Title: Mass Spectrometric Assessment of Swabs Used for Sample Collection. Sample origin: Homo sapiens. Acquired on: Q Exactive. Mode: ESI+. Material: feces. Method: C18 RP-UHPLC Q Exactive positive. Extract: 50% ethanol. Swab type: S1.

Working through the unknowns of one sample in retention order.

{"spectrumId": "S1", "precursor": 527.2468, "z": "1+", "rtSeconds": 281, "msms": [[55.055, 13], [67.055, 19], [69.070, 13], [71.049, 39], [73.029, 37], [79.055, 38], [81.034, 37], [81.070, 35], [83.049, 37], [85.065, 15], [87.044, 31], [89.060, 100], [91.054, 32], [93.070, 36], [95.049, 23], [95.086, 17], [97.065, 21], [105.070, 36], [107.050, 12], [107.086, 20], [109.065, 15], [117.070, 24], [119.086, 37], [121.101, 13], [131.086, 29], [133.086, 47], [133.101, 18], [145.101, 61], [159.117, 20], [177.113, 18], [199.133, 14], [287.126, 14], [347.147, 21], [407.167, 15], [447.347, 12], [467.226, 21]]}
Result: Candidate ion formulas, none certain: C24H40NaO11+ 0.19. Mass differences fit C2H4O2 to 467.226. By mass alone: 159.117 C12H15+, 145.101 C11H13+, 131.086 C10H11+, 121.101 C9H13+, 119.086 C9H11+, 117.070 C9H9+, 109.065 C7H9O+, 107.086 C8H11+, 107.050 C7H7O+, 105.070 C8H9+, 97.065 C6H9O+, 95.086 C7H11+, 95.049 C6H7O+, 93.070 C7H9+, 91.054 C7H7+, 89.060 C4H9O2+, 87.044 C4H7O2+, 85.065 C5H9O+, 83.049 C5H7O+, 81.070 C6H9+, 81.034 C5H5O+, 79.055 C6H7+, 73.029 C3H5O2+, 71.049 C4H7O+, 69.070 C5H9+, 67.055 C5H7+, 55.055 C4H7+.

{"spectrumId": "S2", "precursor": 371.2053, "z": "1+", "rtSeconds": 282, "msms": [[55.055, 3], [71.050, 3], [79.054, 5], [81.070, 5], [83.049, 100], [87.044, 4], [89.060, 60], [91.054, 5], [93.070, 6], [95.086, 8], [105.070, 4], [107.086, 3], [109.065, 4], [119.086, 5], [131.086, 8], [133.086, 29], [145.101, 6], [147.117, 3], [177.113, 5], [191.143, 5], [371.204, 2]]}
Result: Candidate ion formulas, none certain: C19H31O7+ 0.63. Assuming C19H31O7+: assigned ions: 191.143 C13H19O+, 145.101 C11H13+, 131.086 C10H11+, 119.086 C9H11+, 105.070 C8H9+, 95.086 C7H11+, 93.070 C7H9+, 91.054 C7H7+, 89.060 C4H9O2+, 87.044 C4H7O2+, 83.049 C5H7O+, 81.070 C6H9+, 79.054 C6H7+.

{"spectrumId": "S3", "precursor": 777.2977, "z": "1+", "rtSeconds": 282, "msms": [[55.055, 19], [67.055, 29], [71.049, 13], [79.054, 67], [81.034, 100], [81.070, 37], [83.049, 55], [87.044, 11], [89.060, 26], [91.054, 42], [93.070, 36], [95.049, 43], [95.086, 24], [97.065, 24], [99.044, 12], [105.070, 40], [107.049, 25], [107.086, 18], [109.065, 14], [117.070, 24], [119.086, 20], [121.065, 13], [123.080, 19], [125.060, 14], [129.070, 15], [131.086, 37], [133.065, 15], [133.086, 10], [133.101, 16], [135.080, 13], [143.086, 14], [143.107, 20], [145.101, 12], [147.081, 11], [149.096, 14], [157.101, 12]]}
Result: By mass alone: 157.101 C12H13+, 149.096 C10H13O+, 145.101 C11H13+, 143.107 C8H15O2+, 143.086 C11H11+, 135.080 C9H11O+, 131.086 C10H11+, 129.070 C10H9+, 125.060 C7H9O2+, 123.080 C8H11O+, 121.065 C8H9O+, 119.086 C9H11+, 117.070 C9H9+, 109.065 C7H9O+, 107.086 C8H11+, 107.049 C7H7O+, 105.070 C8H9+, 99.044 C5H7O2+, 97.065 C6H9O+, 95.086 C7H11+, 95.049 C6H7O+, 93.070 C7H9+, 91.054 C7H7+, 89.060 C4H9O2+, 87.044 C4H7O2+, 83.049 C5H7O+, 81.070 C6H9+, 81.034 C5H5O+, 79.054 C6H7+, 71.049 C4H7O+, 67.055 C5H7+, 55.055 C4H7+.

{"spectrumId": "S4", "precursor": 540.3384, "z": "1+", "rtSeconds": 282, "msms": [[55.055, 17, "C4H7+"], [67.055, 20, "C5H7+"], [71.050, 9, "C4H7O+"], [73.029, 29, "C3H5O2+"], [79.055, 31, "C6H7+"], [80.055, 13], [81.034, 28, "C5H5O+"], [81.070, 27, "C6H9+"], [83.049, 23, "C5H7O+"], [87.044, 25, "C4H7O2+"], [89.060, 100, "C4H9O2+"], [91.054, 20, "C7H7+"], [93.070, 16, "C7H9+"], [95.049, 22, "C6H7O+"], [95.086, 14, "C7H11+"], [97.065, 13, "C6H9O+"], [97.101, 9, "C7H13+"], [99.044, 17, "C5H7O2+"], [105.070, 16, "C8H9+"], [107.086, 12, "C8H11+"], [117.070, 11, "C9H9+"], [119.086, 14, "C9H11+"], [121.101, 9, "C9H13+"], [125.096, 12, "C8H13O+"], [129.070, 10, "C10H9+"], [131.086, 14, "C10H11+"], [133.086, 37], [133.102, 9], [145.102, 10, "C11H13+"], [177.112, 12], [197.118, 12, "C11H17O3+"], [215.128, 80, "C11H19O4+"], [227.164, 8, "C13H23O3+"], [259.154, 35, "C13H23O5+"], [303.181, 25, "C15H27O6+"], [347.208, 10, "C17H31O7+"]]}
Result: Ion C25H50NO11+, likely [M+NH4]+ of C25H46O11; structure open. This scan alone may not settle the call. (p = 0.78)

{"spectrumId": "S5", "precursor": 311.1461, "z": "1+", "rtSeconds": 284, "msms": [[53.007, 1], [67.055, 5, "C5H7+"], [69.034, 2, "C4H5O+"], [71.049, 2, "C4H7O+"], [73.029, 1, "C3H5O2+"], [79.055, 2, "C6H7+"], [81.070, 6, "C6H9+"], [83.049, 8, "C5H7O+"], [85.065, 2, "C5H9O+"], [89.060, 3, "C4H9O2+"], [91.054, 2, "C7H7+"], [93.070, 5, "C7H9+"], [95.049, 1, "C6H7O+"], [95.086, 5, "C7H11+"], [97.065, 1], [105.070, 2, "C8H9+"], [107.086, 5, "C8H11+"], [109.101, 3, "C8H13+"], [116.986, 2], [119.086, 2, "C9H11+"], [131.086, 2, "C10H11+"], [133.101, 5], [139.112, 2, "C9H15O+"], [147.045, 5, "C9H7O2+"], [147.118, 1, "C11H15+"], [151.112, 5, "C10H15O+"], [159.117, 2, "C12H15+"], [191.105, 7, "C10H16NaO2+"], [242.965, 1], [250.115, 1], [251.126, 30, "C12H20NaO4+ (C2H4O2 lost)"], [307.246, 1], [311.147, 100, "C14H24NaO6+ (precursor)"]]}
Result: Ion formula probably C14H24NaO6+. (p = 0.61)

{"spectrumId": "S6", "precursor": 583.2358, "z": "1+", "rtSeconds": 285, "msms": [[55.055, 13, "C4H7+"], [67.055, 16, "C5H7+"], [71.050, 13, "C4H7O+"], [73.029, 25, "C3H5O2+"], [79.054, 39, "C6H7+"], [81.034, 40, "C5H5O+"], [81.070, 28, "C6H9+"], [83.049, 36, "C5H7O+"], [87.044, 22, "C4H7O2+"], [89.060, 72, "C4H9O2+"], [91.054, 27, "C7H7+"], [93.070, 25, "C7H9+"], [95.049, 67, "C6H7O+"], [95.085, 17, "C7H11+"], [97.065, 16, "C6H9O+"], [105.070, 24, "C8H9+"], [107.049, 12, "C7H7O+"], [107.086, 12, "C8H11+"], [117.070, 34, "C9H9+"], [119.086, 18, "C9H11+"], [121.065, 16, "C8H9O+"], [129.070, 13, "C10H9+"], [131.086, 33, "C10H11+"], [133.086, 31], [143.086, 100, "C11H11+"], [155.086, 16, "C12H11+"], [157.101, 17, "C12H13+"], [159.117, 23, "C12H15+"], [183.117, 19, "C14H15+"], [201.128, 40, "C14H17O+"], [283.130, 13, "C16H20NaO3+"], [343.152, 15, "C18H24NaO5+"], [403.173, 28, "C20H28NaO7+"], [463.194, 36, "C22H32NaO9+"], [523.214, 47, "C24H36NaO11+ (C2H4O2 lost)"], [583.235, 51, "C26H40NaO13+ (precursor)"]]}
Result: Ion formula probably C26H40NaO13+. (p = 0.74)

{"spectrumId": "S7", "precursor": 469.2057, "z": "1+", "rtSeconds": 286, "msms": [[55.055, 12, "C4H7+"], [57.070, 12, "C4H9+"], [67.055, 15, "C5H7+"], [71.050, 12, "C4H7O+"], [73.029, 43, "C3H5O2+"], [79.055, 33, "C6H7+"], [81.034, 13, "C5H5O+"], [81.070, 29, "C6H9+"], [83.049, 33, "C5H7O+"], [87.044, 28, "C4H7O2+"], [89.060, 100, "C4H9O2+"], [91.054, 26, "C7H7+"], [93.070, 39, "C7H9+"], [95.086, 15, "C7H11+"], [97.065, 11, "C6H9O+"], [99.044, 11, "C5H7O2+"], [105.070, 35, "C8H9+"], [107.085, 12, "C8H11+"], [119.086, 16, "C9H11+"], [121.102, 22, "C9H13+"], [131.086, 14, "C10H11+"], [133.086, 43], [133.101, 16], [143.107, 34, "C8H15O2+"], [145.102, 29, "C11H13+"], [147.117, 41, "C11H15+"], [159.116, 12, "C12H15+"], [171.139, 38, "C10H19O2+"], [189.128, 15, "C13H17O+"], [229.121, 29, "C13H18NaO2+"], [257.174, 71, "C14H25O4+"], [289.141, 43, "C15H22NaO4+"], [349.163, 49, "C17H26NaO6+"], [409.184, 44, "C19H30NaO8+ (C2H4O2 lost)"], [447.347, 12], [469.205, 85, "C21H34NaO10+ (precursor)"]]}
Result: Ion formula probably C21H34NaO10+. (p = 0.59)

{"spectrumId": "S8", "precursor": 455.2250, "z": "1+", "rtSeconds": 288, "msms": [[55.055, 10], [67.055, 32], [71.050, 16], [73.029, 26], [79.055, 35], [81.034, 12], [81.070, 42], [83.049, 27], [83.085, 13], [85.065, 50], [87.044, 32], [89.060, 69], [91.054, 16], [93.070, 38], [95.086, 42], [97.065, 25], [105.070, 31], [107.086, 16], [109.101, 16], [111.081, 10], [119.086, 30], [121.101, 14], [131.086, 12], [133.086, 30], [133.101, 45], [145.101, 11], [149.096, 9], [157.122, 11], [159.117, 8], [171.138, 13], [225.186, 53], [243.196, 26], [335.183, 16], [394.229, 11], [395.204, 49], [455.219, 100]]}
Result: Mass differences fit C2H4O2 to 395.204. By mass alone: 171.138 C10H19O2+, 159.117 C12H15+, 149.096 C10H13O+, 145.101 C11H13+, 131.086 C10H11+, 121.101 C9H13+, 119.086 C9H11+, 111.081 C7H11O+, 109.101 C8H13+, 107.086 C8H11+, 105.070 C8H9+, 97.065 C6H9O+, 95.086 C7H11+, 93.070 C7H9+, 91.054 C7H7+, 89.060 C4H9O2+, 87.044 C4H7O2+, 85.065 C5H9O+, 83.085 C6H11+, 83.049 C5H7O+, 81.070 C6H9+, 81.034 C5H5O+, 79.055 C6H7+, 73.029 C3H5O2+, 71.050 C4H7O+, 67.055 C5H7+, 55.055 C4H7+.

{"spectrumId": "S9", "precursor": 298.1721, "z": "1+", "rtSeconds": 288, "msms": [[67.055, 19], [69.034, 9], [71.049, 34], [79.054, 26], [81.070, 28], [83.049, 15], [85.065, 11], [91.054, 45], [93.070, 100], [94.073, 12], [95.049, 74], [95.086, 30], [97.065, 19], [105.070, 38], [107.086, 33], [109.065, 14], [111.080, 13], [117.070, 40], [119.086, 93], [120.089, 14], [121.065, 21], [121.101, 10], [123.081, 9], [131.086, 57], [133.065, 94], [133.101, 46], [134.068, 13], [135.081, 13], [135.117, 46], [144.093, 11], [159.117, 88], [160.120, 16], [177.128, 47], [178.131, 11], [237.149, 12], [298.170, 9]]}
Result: By mass alone: 111.080 C7H11O+, 97.065 C6H9O+, 95.086 C7H11+, 95.049 C6H7O+, 93.070 C7H9+, 91.054 C7H7+, 85.065 C5H9O+, 83.049 C5H7O+, 81.070 C6H9+, 79.054 C6H7+, 71.049 C4H7O+, 69.034 C4H5O+, 67.055 C5H7+.

{"spectrumId": "S10", "precursor": 513.2663, "z": "1+", "rtSeconds": 289, "msms": [[55.055, 17, "C4H7+"], [67.055, 33, "C5H7+"], [71.049, 19, "C4H7O+"], [73.029, 34, "C3H5O2+"], [79.054, 43, "C6H7+"], [81.034, 25, "C5H5O+"], [81.070, 47, "C6H9+"], [83.049, 34, "C5H7O+"], [87.044, 31, "C4H7O2+"], [89.060, 100], [91.054, 23, "C7H7+"], [93.070, 39, "C7H9+"], [95.049, 16, "C6H7O+"], [95.086, 34, "C7H11+"], [97.065, 25, "C6H9O+"], [105.070, 22, "C8H9+"], [107.086, 23, "C8H11+"], [109.065, 19, "C7H9O+"], [109.101, 18, "C8H13+"], [119.086, 27, "C9H11+"], [121.101, 21, "C9H13+"], [131.085, 32, "C10H11+"], [133.086, 42], [133.102, 23], [135.091, 34, "C8H11N2+"], [135.117, 16, "C10H15+"], [143.107, 17, "C8H15O2+"], [145.101, 20, "C11H13+"], [159.117, 17, "C12H15+"], [171.138, 29, "C10H19O2+"], [173.133, 31, "C13H17+"], [257.175, 48], [333.204, 20], [393.231, 28], [447.347, 17], [453.246, 26, "C23H34N4NaO4+ (C2H4O2 lost)"]]}
Result: Ion formula probably C25H38N4NaO6+. The call may need more than this one scan. (p = 0.56)

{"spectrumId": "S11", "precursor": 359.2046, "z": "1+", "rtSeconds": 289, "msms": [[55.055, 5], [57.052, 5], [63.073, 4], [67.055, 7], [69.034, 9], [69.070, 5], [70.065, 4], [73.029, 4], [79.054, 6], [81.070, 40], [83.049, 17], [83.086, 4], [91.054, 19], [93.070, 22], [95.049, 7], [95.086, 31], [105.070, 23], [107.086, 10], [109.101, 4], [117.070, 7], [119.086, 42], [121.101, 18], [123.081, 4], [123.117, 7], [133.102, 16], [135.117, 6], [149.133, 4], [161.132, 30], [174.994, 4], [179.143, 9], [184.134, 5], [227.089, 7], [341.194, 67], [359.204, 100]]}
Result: Candidate ion formulas, none certain: C16H32NaO7+ 0.42; C22H31O2S+ 0.28. Mass differences fit H2O to 341.194. By mass alone: 161.132 C12H17+, 149.133 C11H17+, 135.117 C10H15+, 123.117 C9H15+, 123.081 C8H11O+, 121.101 C9H13+, 119.086 C9H11+, 117.070 C9H9+, 109.101 C8H13+, 107.086 C8H11+, 105.070 C8H9+, 95.086 C7H11+, 95.049 C6H7O+, 93.070 C7H9+, 91.054 C7H7+, 83.086 C6H11+, 83.049 C5H7O+, 81.070 C6H9+, 79.054 C6H7+, 73.029 C3H5O2+, 70.065 C4H8N+, 69.070 C5H9+, 69.034 C4H5O+, 67.055 C5H7+, 55.055 C4H7+.

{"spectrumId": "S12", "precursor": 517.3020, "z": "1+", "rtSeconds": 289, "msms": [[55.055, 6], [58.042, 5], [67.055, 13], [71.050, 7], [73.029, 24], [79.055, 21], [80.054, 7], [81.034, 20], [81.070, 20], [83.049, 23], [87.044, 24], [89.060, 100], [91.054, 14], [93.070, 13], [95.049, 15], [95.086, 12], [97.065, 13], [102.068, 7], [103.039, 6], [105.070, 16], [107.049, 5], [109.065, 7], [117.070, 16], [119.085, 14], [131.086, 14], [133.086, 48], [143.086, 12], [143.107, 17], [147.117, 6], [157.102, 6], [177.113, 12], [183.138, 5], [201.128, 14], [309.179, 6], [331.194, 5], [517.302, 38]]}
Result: Candidate ion formulas, none certain: C26H45O10+ 0.26. By mass alone: 157.102 C12H13+, 147.117 C11H15+, 143.107 C8H15O2+, 143.086 C11H11+, 131.086 C10H11+, 119.085 C9H11+, 117.070 C9H9+, 109.065 C7H9O+, 105.070 C8H9+, 103.039 C4H7O3+, 97.065 C6H9O+, 95.086 C7H11+, 95.049 C6H7O+, 93.070 C7H9+, 91.054 C7H7+, 89.060 C4H9O2+, 87.044 C4H7O2+, 83.049 C5H7O+, 81.070 C6H9+, 81.034 C5H5O+, 79.055 C6H7+, 73.029 C3H5O2+, 71.050 C4H7O+, 67.055 C5H7+, 55.055 C4H7+.

{"spectrumId": "S13", "precursor": 541.2249, "z": "1+", "rtSeconds": 289, "msms": [[55.055, 19, "C4H7+"], [59.050, 17, "C3H7O+"], [67.055, 25, "C5H7+"], [73.029, 34, "C3H5O2+"], [79.054, 32, "C6H7+"], [81.034, 35, "C5H5O+"], [81.070, 36, "C6H9+"], [83.049, 24, "C5H7O+"], [87.044, 34, "C4H7O2+"], [89.060, 100, "C4H9O2+"], [91.054, 27, "C7H7+"], [93.070, 35, "C7H9+"], [95.049, 16, "C6H7O+"], [95.086, 18, "C7H11+"], [105.070, 35, "C8H9+"], [117.070, 26, "C9H9+"], [119.085, 39, "C9H11+"], [121.101, 15, "C9H13+"], [131.086, 29, "C10H11+"], [133.086, 39], [133.101, 19], [145.101, 19, "C11H13+"], [157.101, 30, "C12H13+"], [159.117, 94, "C12H15+"], [171.138, 19, "C10H19O2+"], [173.133, 21, "C13H17+"], [177.112, 15], [183.117, 21, "C14H15+"], [201.127, 27, "C14H17O+"], [219.138, 43, "C14H19O2+"], [241.120, 48, "C14H18NaO2+"], [301.141, 55, "C16H22NaO4+"], [361.163, 46, "C18H26NaO6+"], [421.183, 63, "C20H30NaO8+"], [481.203, 63, "C22H34NaO10+ (C2H4O2 lost)"], [541.224, 100, "C24H38NaO12+ (precursor)"]]}
Result: Ion formula probably C24H38NaO12+. (p = 0.52)

{"spectrumId": "S14", "precursor": 309.1300, "z": "1+", "rtSeconds": 290, "msms": [[55.055, 3, "C4H7+"], [58.042, 5], [66.908, 2], [67.055, 3, "C5H7+"], [73.029, 29, "C3H5O2+"], [79.054, 12, "C6H7+"], [80.055, 6], [81.070, 11, "C6H9+"], [83.049, 3, "C5H7O+"], [87.044, 12, "C4H7O2+"], [89.060, 46, "C4H9O2+"], [93.070, 4, "C7H9+"], [95.049, 5, "C6H7O+"], [95.085, 4, "C7H11+"], [102.068, 4], [105.070, 4, "C8H9+"], [107.086, 16, "C8H11+"], [123.080, 3, "C8H11O+"], [125.096, 39, "C8H13O+"], [133.086, 16], [142.868, 3], [157.102, 3, "C12H13+"], [161.133, 3, "C12H17+"], [185.116, 3], [189.089, 3, "C10H14NaO2+"], [249.110, 31, "C12H18NaO4+ (C2H4O2 lost)"], [249.147, 3], [289.288, 3], [291.195, 3], [309.131, 100, "C14H22NaO6+ (precursor)"]]}
Result: Ion formula probably C14H22NaO6+. (p = 0.53).
Ranked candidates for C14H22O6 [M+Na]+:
  23% CC(=O)OCC=CC(C)(COC(C)=O)C(C)OC(C)=O
  77% none of these

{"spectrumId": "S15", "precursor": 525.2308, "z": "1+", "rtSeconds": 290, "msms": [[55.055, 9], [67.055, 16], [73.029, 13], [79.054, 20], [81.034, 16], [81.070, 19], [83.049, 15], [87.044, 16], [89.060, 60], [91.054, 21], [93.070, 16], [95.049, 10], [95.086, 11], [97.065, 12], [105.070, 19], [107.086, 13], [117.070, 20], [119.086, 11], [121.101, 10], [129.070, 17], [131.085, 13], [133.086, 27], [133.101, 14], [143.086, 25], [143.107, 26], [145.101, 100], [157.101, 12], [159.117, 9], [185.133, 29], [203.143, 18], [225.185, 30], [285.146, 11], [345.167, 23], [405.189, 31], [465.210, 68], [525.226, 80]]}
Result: Candidate ion formulas, none certain: C24H38NaO11+ 0.31; C21H37N2O13+ 0.11. Mass differences fit C2H4O2 to 465.210, C6H12O6 to 345.167. By mass alone: 159.117 C12H15+, 157.101 C12H13+, 145.101 C11H13+, 143.107 C8H15O2+, 143.086 C11H11+, 131.085 C10H11+, 129.070 C10H9+, 121.101 C9H13+, 119.086 C9H11+, 117.070 C9H9+, 107.086 C8H11+, 105.070 C8H9+, 97.065 C6H9O+, 95.086 C7H11+, 95.049 C6H7O+, 93.070 C7H9+, 91.054 C7H7+, 89.060 C4H9O2+, 87.044 C4H7O2+, 83.049 C5H7O+, 81.070 C6H9+, 81.034 C5H5O+, 79.054 C6H7+, 73.029 C3H5O2+, 67.055 C5H7+, 55.055 C4H7+.

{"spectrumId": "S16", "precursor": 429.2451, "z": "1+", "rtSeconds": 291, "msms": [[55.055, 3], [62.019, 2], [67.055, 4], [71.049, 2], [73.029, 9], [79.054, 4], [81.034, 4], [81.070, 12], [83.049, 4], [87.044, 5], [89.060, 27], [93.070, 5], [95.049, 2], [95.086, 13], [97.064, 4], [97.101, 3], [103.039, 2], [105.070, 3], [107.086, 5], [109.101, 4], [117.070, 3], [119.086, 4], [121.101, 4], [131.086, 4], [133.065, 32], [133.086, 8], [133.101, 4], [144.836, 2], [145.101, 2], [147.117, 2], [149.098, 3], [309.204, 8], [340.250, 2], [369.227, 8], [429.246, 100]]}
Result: By mass alone: 147.117 C11H15+, 145.101 C11H13+, 131.086 C10H11+, 121.101 C9H13+, 119.086 C9H11+, 117.070 C9H9+, 109.101 C8H13+, 107.086 C8H11+, 105.070 C8H9+, 103.039 C4H7O3+, 97.101 C7H13+, 95.086 C7H11+, 95.049 C6H7O+, 93.070 C7H9+, 89.060 C4H9O2+, 87.044 C4H7O2+, 83.049 C5H7O+, 81.070 C6H9+, 81.034 C5H5O+, 79.054 C6H7+, 73.029 C3H5O2+, 71.049 C4H7O+, 67.055 C5H7+, 55.055 C4H7+.
